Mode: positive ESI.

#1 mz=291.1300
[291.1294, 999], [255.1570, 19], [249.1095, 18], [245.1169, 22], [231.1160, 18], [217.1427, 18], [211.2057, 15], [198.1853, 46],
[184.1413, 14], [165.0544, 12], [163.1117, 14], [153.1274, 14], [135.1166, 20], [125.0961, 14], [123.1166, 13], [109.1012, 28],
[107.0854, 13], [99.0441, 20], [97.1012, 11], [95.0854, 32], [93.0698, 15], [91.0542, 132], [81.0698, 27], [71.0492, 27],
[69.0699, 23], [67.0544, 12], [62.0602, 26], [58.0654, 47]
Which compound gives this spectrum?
Low-mass fragments fit 163.1117 C11H15O+, 153.1274 C10H17O+, 135.1166 C10H15+, 125.0961 C8H13O+, 123.1166 C9H15+, 109.1012 C8H13+, 107.0854 C8H11+, 99.0441 C5H7O2+, 97.1012 C7H13+, 95.0854 C7H11+, 93.0698 C7H9+, 91.0542 C7H7+, 81.0698 C6H9+, 71.0492 C4H7O+, 69.0699 C5H9+, 67.0544 C5H7+, 62.0602 C2H8NO+, 58.0654 C3H8N+. RT = 4.1 min

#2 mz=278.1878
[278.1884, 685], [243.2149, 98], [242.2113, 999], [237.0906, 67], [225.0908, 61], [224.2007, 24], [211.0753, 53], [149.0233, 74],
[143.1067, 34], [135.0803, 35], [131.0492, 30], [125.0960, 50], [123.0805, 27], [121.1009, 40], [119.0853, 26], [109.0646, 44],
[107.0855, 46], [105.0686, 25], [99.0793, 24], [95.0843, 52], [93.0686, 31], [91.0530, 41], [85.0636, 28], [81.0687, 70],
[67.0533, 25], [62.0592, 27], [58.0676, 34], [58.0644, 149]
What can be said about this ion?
Mass differences fit HCl to 242.2113. Low-mass fragments fit 125.0960 C8H13O+. RT = 4.0 min

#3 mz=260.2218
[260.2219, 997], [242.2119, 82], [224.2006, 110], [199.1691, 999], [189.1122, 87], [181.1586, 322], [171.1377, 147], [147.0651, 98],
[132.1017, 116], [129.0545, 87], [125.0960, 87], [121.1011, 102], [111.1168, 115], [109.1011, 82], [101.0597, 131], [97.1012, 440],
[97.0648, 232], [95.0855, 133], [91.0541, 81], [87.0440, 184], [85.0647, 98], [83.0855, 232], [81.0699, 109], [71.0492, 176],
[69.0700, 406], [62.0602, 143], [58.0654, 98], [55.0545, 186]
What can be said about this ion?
Tentative composition C14H30NO3+. A better scan would help confirm this. (p = 0.82). RT = 4.1 min.
Assigned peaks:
55.0545: C4H7+
58.0654: C3H8N+
62.0602: C2H8NO+
69.0700: C5H9+
71.0492: C4H7O+
81.0699: C6H9+
83.0855: C6H11+
85.0647: C5H9O+
87.0440: C4H7O2+
91.0541: C7H7+
95.0855: C7H11+
97.0648: C6H9O+
97.1012: C7H13+
101.0597: C5H9O2+
109.1011: C8H13+
111.1168: C8H15+
121.1011: C9H13+
125.0960: C8H13O+
129.0545: C6H9O3+
132.1017: C6H14NO2+
171.1377: C10H19O2+ (C4H11NO lost)
181.1586: C12H21O+ (C2H9NO2 lost)
199.1691: C12H23O2+ (C2H7NO lost)
224.2006: C14H26NO+ (2 H2O lost)
242.2119: C14H28NO2+ (H2O lost)
260.2219: C14H30NO3+ (precursor)

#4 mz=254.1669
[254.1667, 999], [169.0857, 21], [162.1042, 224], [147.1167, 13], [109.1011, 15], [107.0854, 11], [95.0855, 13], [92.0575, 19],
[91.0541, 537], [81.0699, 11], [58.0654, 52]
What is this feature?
Tentative composition C15H25ClN+. (p = 0.64). RT = 3.9 min.
Assigned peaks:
58.0654: C3H8N+
91.0541: C7H7+
162.1042: C8H17ClN+ (C7H8 lost)
254.1667: C15H25ClN+ (precursor)

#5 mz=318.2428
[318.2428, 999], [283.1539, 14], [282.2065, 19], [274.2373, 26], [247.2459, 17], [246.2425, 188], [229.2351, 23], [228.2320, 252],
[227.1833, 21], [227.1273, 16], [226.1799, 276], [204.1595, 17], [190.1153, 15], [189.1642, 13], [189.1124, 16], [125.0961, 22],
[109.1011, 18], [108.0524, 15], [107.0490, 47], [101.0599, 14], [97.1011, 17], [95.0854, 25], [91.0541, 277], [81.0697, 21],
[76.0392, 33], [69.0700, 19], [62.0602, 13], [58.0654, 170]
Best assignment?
Ranked ion formulas (unconfirmed): C20H32NO2+ (score 0.63, explains 79%). The first would be C20H31NO2 as [M+H]+. Assuming C20H32NO2+: fragments: 226.1799 C13H24NO2+, 189.1642 C14H21+, 125.0961 C8H13O+, 109.1011 C8H13+, 107.0490 C7H7O+, 101.0599 C5H9O2+, 97.1011 C7H13+, 95.0854 C7H11+, 91.0541 C7H7+, 81.0697 C6H9+, 76.0392 C2H6NO2+, 69.0700 C5H9+, 62.0602 C2H8NO+, 58.0654 C3H8N+. RT = 3.9 min

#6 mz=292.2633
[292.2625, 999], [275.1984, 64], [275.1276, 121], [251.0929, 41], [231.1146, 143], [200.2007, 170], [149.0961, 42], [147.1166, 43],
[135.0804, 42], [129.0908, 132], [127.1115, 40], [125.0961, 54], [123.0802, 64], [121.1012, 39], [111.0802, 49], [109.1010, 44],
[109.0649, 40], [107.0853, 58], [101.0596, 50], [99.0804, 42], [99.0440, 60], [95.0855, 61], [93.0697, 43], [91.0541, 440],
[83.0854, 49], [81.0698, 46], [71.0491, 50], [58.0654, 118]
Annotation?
Tentative composition C19H34NO+. (p = 0.83). RT = 4.1 min.
Candidates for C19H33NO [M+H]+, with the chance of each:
CC12CC(O)C3C(CCC4CCCCC43C)C1CCC2N 24%
CC1(CC2CC3=C(CC2(C)C)C(C)(C)CCC3)NCCO1 6%
something else 70%
Assigned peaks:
58.0654: C3H8N+
71.0491: C4H7O+
81.0698: C6H9+
83.0854: C6H11+
91.0541: C7H7+
93.0697: C7H9+
95.0855: C7H11+
99.0804: C6H11O+
107.0853: C8H11+
109.0649: C7H9O+
109.1010: C8H13+
111.0802: C7H11O+
121.1012: C9H13+
123.0802: C8H11O+
125.0961: C8H13O+
127.1115: C8H15O+
135.0804: C9H11O+
147.1166: C11H15+
149.0961: C10H13O+
200.2007: C12H26NO+ (C7H8 lost)
292.2625: C19H34NO+ (precursor)

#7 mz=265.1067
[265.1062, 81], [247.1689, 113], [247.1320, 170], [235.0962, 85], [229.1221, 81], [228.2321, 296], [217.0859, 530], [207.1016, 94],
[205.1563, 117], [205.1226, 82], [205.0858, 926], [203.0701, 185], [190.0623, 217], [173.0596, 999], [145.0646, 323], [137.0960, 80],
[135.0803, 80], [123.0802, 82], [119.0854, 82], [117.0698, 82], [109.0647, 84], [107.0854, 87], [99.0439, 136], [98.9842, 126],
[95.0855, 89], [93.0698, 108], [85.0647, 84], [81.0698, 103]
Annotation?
Composition C14H17O5+; not identified further. A better scan would help confirm this. (p = 0.95). RT = 4.1 min.
Assigned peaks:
81.0698: C6H9+
85.0647: C5H9O+
93.0698: C7H9+
95.0855: C7H11+
99.0439: C5H7O2+
107.0854: C8H11+
109.0647: C7H9O+
117.0698: C9H9+
119.0854: C9H11+
123.0802: C8H11O+
135.0803: C9H11O+
137.0960: C9H13O+
145.0646: C10H9O+
173.0596: C11H9O2+ (C3H8O3 lost)
190.0623: C11H10O3+•
203.0701: C12H11O3+ (C2H6O2 lost)
205.0858: C12H13O3+ (C2H4O2 lost)
207.1016: C12H15O3+ (C2H2O2 lost)
217.0859: C13H13O3+ (CH4O2 lost)
235.0962: C13H15O4+ (CH2O lost)
265.1062: C14H17O5+ (precursor)

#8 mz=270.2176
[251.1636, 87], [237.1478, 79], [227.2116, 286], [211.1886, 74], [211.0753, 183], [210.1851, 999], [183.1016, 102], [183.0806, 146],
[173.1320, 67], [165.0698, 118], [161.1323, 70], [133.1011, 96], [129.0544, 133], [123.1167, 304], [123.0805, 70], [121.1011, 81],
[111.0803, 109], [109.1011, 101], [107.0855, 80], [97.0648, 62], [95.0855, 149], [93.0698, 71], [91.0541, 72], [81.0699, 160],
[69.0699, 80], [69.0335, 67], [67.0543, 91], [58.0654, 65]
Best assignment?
Likely formula C14H27N3O2 ([M+H]+, ion C14H28N3O2+). A better scan would help confirm this. (p = 0.84). RT = 3.9 min.
Assigned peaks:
58.0654: C3H8N+
67.0543: C5H7+
69.0335: C4H5O+
69.0699: C5H9+
81.0699: C6H9+
91.0541: C7H7+
93.0698: C7H9+
95.0855: C7H11+
97.0648: C6H9O+
107.0855: C8H11+
109.1011: C8H13+
111.0803: C7H11O+
121.1011: C9H13+
123.0805: C8H11O+
123.1167: C9H15+
133.1011: C10H13+
161.1323: C12H17+
173.1320: C13H17+ (CH11N3O2 lost)
210.1851: C13H24NO+ (CH4N2O lost)
227.2116: C13H27N2O+ (HNCO lost)

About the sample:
Source given for the study: built environment
Acquired on: Q Exactive
Preparation in this study: Cotton swabs moistened with 50% ethanol; extracted in ethanol-water (1:1); C18 reverse phase LC, positive ESI, Q Exactive Plus; sulfadimethoxine internal standard.
Run details: method: C18 positive ESI Q Exactive Plus; extract: 50% ethanol; setting: research building; material: metal surface swab; surface location: door_handle_lab
Project: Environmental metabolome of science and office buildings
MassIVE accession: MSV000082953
